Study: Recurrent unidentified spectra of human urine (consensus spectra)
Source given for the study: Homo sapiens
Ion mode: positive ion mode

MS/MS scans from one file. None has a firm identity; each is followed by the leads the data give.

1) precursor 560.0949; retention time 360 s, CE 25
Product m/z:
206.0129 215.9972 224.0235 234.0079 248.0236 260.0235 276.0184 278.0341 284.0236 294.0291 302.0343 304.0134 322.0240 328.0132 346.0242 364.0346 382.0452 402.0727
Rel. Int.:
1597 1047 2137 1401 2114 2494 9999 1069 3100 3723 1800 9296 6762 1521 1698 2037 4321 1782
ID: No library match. No confident formula.

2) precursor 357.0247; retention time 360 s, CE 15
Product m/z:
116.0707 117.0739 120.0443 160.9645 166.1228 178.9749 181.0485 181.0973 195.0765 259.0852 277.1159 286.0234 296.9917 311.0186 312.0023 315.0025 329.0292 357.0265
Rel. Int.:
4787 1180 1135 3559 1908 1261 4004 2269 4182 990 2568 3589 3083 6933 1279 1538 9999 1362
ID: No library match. No confident formula. Neutral losses: CO to 329.0292, CH3NO to 312.0023, CH2O2 to 311.0186. Low-mass fragments fit 120.0443 C7H6NO+, 116.0707 C5H10NO2+.

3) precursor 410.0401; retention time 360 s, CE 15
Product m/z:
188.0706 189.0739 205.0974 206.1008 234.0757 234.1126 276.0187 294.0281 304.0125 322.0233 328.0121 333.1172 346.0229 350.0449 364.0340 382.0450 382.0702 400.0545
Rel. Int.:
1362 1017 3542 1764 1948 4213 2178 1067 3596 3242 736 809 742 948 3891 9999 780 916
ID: Likely calcium adduct ion: CaC15H16NO10+. A better scan would help confirm this. Estimated probability 0.72.
